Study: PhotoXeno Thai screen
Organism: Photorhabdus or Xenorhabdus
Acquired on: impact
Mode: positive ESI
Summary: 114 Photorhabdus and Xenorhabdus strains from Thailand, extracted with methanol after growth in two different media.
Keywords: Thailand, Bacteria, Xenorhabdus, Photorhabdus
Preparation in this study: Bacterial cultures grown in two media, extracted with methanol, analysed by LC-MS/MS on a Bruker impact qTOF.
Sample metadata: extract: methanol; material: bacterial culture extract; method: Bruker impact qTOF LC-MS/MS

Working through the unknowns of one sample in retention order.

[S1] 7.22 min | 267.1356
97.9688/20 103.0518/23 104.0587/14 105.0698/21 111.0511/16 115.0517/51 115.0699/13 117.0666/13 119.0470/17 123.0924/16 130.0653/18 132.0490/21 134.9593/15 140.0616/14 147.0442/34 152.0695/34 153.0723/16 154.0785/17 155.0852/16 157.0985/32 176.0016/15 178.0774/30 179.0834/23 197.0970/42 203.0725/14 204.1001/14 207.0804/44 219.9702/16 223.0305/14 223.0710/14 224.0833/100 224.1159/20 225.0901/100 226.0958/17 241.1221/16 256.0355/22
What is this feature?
Tentative composition C18H19O2+. (p = 0.61).
Assigned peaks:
- 103.0518 C8H7+
- 105.0698 C8H9+
- 115.0517 C9H7+
- 119.0470 C8H7O+
- 147.0442 C9H7O2+
- 155.0852 C12H11+
- 157.0985 C12H13+
- 179.0834 C14H11+
- 197.0970 C14H13O+
- 207.0804 C15H11O+
- 225.0901 C15H13O2+
- 241.1221 C16H17O2+

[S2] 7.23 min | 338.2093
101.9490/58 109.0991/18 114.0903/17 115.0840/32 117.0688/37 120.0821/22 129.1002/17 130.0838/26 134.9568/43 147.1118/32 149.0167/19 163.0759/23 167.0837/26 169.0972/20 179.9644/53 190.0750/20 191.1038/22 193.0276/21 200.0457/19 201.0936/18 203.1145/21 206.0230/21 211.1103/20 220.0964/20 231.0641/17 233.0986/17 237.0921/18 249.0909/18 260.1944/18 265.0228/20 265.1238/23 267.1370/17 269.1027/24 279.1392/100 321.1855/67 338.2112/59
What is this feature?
Tentative composition C22H28NO2+. Some main peaks are unassigned, so the spectrum may be mixed.

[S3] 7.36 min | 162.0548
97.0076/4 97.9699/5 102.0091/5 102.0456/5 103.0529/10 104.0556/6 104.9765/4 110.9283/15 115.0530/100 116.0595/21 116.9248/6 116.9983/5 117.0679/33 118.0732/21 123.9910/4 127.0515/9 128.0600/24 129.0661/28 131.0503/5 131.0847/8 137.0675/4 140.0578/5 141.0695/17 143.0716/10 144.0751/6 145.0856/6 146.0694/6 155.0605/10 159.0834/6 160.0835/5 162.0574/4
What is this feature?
Tentative composition C9H8NO2+. This scan alone may not settle the call. Some main peaks are unassigned, so the spectrum may be mixed.

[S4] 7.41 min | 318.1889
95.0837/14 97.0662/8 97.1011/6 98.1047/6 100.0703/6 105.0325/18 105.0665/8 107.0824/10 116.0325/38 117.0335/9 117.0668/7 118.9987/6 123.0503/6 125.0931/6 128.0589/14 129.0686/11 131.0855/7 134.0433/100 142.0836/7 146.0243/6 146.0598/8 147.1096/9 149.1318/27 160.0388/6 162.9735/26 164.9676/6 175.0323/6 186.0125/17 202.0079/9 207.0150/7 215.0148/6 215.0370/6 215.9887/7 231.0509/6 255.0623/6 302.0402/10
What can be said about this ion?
C15H28NO6+; most likely C15H27NO6 as [M+H]+. No structure assigned. (p = 0.79).
Assigned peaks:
- 95.0837 C7H11+
- 97.1011 C7H13+
- 105.0325 C7H5O+
- 116.0325 C4H6NO3+
- 129.0686 C10H9+
- 131.0855 C10H11+
- 134.0433 C4H8NO4+
- 142.0836 C7H12NO2+
- 146.0598 C9H8NO+
- 149.1318 C11H17+
- 160.0388 C9H6NO2+

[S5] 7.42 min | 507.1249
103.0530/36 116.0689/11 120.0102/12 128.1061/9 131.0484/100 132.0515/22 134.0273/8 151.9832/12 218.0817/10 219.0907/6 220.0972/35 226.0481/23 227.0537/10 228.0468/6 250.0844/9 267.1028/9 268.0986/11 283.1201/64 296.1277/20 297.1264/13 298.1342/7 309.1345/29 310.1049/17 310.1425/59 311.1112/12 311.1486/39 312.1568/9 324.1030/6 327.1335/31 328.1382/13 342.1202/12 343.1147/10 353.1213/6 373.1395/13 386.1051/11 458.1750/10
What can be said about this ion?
Reads as metal adduct ion. (p = 0.56)

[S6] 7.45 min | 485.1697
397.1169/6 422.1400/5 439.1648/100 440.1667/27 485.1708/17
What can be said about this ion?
C28H25N2O6+; most likely C28H24N2O6 as [M+H]+. No structure assigned. (p = 0.73).
Assigned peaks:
- 397.1169 C24H17N2O4+
- 422.1400 C27H20NO4+
- 439.1648 C27H23N2O4+
- 485.1708 precursor

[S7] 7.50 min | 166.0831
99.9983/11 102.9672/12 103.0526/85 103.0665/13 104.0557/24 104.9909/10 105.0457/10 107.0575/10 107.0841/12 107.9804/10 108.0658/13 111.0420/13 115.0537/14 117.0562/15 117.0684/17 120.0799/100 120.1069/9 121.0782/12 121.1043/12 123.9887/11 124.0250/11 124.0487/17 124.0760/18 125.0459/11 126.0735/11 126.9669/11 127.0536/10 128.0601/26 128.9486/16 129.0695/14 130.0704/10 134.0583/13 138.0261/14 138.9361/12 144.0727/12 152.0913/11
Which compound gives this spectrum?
Tentative composition C9H12NO2+. This scan alone may not settle the call.

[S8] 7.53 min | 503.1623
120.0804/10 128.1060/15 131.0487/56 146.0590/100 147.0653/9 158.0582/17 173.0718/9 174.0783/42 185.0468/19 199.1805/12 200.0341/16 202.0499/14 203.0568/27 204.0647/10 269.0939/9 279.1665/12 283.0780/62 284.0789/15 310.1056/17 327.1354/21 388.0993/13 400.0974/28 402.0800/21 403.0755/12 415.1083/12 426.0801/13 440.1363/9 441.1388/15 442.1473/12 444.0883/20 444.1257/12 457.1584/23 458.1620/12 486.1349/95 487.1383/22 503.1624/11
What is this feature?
Likely calcium adduct ion: CaC18H34NO11Na+. (p = 0.50)

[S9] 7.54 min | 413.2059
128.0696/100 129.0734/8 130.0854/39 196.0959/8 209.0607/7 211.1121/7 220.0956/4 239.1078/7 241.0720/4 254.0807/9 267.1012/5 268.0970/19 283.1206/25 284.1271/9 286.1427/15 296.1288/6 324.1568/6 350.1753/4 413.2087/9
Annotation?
Formula candidates: C23H29N2O5+ (96% of fragment height). The first would be C23H28N2O5 as [M+H]+. Under C23H29N2O5+: main product ions: 350.1753 C22H24NO3+, 324.1568 C20H22NO3+, 286.1427 C17H20NO3+, 284.1271 C17H18NO3+, 283.1206 C20H15N2+, 268.0970 C16H14NO3+, 267.1012 C17H15O3+, 254.0807 C15H12NO3+, 239.1078 C16H15O2+, 220.0956 C12H14NO3+, 211.1121 C15H15O+, 209.0607 C14H9O2+, 196.0959 C10H14NO3+, 130.0854 C6H12NO2+, 128.0696 C6H10NO2+.

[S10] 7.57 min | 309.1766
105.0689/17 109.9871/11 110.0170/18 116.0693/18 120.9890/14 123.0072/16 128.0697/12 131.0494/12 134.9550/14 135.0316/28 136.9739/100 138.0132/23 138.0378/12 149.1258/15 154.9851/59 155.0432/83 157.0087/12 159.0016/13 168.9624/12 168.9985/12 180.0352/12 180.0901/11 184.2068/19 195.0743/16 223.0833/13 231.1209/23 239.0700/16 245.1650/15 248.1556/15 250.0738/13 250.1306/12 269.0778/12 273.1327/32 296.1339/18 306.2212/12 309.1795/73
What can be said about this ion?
Fragments with one fitting formula: 149.1258 C6H17N2O2+, 116.0693 C5H10NO2+.

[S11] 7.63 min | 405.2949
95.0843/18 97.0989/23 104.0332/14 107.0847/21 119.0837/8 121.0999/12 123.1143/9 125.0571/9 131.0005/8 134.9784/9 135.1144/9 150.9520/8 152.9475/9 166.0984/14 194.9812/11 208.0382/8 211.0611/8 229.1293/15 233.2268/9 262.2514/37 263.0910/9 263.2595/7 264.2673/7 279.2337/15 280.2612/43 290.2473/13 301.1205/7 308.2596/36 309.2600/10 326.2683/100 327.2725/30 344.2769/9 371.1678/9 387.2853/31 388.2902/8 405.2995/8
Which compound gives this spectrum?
C20H41N2O6+; most likely C20H40N2O6 as [M+H]+. No structure assigned. (p = 0.74).
Assigned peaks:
- 95.0843 C7H11+
- 97.0989 C7H13+
- 104.0332 C3H6NO3+
- 107.0847 C8H11+
- 119.0837 C9H11+
- 121.0999 C9H13+
- 123.1143 C9H15+
- 125.0571 C7H9O2+
- 135.1144 C10H15+
- 233.2268 C17H29+
- 262.2514 C18H32N+
- 264.2673 C18H34N+
- 280.2612 C18H34NO+
- 290.2473 C19H32NO+
- 308.2596 C19H34NO2+
- 326.2683 C19H36NO3+
- 344.2769 C19H38NO4+
- 387.2853 C20H39N2O5+

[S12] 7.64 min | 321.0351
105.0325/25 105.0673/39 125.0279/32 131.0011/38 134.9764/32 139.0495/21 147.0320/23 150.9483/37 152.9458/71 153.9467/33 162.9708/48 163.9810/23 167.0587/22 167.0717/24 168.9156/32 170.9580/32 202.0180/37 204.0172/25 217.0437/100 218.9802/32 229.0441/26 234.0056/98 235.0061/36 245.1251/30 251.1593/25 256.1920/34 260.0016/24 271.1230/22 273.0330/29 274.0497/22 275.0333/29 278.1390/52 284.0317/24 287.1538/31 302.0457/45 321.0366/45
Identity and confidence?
Tentative composition C14H13N2O3S2+. This scan alone may not settle the call.

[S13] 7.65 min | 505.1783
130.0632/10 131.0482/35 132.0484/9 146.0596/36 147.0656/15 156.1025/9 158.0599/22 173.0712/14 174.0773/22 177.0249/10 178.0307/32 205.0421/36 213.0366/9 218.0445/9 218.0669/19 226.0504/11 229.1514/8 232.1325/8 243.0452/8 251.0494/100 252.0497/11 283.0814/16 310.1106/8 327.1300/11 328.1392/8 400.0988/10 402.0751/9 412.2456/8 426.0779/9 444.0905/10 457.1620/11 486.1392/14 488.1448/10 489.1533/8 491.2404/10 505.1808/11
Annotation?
C28H29N2O5S+; most likely C28H28N2O5S as [M+H]+. No structure assigned. This scan alone may not settle the call. (p = 0.72).
Assigned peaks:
- 130.0632 C9H8N+
- 131.0482 C9H7O+
- 132.0484 C5H10NOS+
- 146.0596 C9H8NO+
- 156.1025 C8H14NO2+
- 158.0599 C10H8NO+
- 178.0307 C9H8NOS+
- 205.0421 C10H9N2OS+
- 213.0366 C13H9OS+
- 310.1106 C15H20NO4S+
- 327.1300 C18H19N2O4+
- 400.0988 C24H18NO3S+
- 402.0751 C23H16NO4S+
- 488.1448 C28H26NO5S+
- 505.1808 precursor

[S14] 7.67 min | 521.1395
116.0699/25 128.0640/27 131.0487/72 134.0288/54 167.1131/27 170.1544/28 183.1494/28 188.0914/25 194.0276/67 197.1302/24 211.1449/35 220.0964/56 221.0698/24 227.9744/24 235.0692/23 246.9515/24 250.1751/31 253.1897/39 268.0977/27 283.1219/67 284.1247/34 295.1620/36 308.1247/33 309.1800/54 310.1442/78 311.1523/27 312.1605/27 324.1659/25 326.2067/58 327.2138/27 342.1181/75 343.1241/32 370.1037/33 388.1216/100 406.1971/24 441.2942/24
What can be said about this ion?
Formula candidates: C15H31N4O12P2+ (100% of fragment height). Fragments with one fitting formula: 116.0699 C5H10NO2+.

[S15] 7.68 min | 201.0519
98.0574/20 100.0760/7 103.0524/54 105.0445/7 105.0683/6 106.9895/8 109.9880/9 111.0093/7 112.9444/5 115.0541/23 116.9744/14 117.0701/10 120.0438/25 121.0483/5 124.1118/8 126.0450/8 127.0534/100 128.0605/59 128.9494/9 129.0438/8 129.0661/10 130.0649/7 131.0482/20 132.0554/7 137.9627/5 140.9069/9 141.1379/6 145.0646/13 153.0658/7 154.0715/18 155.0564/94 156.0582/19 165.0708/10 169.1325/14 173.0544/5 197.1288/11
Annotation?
Mass differences fit C2H2O3 to 127.0534.

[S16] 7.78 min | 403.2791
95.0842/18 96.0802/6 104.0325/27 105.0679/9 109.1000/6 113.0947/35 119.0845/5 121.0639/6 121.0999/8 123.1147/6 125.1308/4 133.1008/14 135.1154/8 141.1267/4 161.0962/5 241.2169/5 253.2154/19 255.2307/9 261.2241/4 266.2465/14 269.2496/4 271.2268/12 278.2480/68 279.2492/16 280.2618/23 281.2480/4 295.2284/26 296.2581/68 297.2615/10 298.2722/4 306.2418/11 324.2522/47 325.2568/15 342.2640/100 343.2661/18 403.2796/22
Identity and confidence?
Formula candidates: C20H39N2O6+ (96% of fragment height). The first would be C20H38N2O6 as [M+H]+. Under C20H39N2O6+: peaks explained: 342.2640 C19H36NO4+, 324.2522 C19H34NO3+, 306.2418 C19H32NO2+, 298.2722 C18H36NO2+, 296.2581 C18H34NO2+, 295.2284 C18H31O3+, 281.2480 C18H33O2+, 280.2618 C18H34NO+, 278.2480 C18H32NO+, 271.2268 C16H31O3+, 266.2465 C17H32NO+, 255.2307 C16H31O2+, 253.2154 C16H29O2+, 241.2169 C15H29O2+, 161.0962 C11H13O+, 141.1267 C9H17O+, 135.1154 C10H15+, 133.1008 C10H13+, 125.1308 C9H17+, 123.1147 C9H15+, 121.0999 C9H13+, 121.0639 C8H9O+, 119.0845 C9H11+, 113.0947 C7H13O+, 109.1000 C8H13+, 105.0679 C8H9+, 104.0325 C3H6NO3+, 96.0802 C6H10N+, 95.0842 C7H11+.
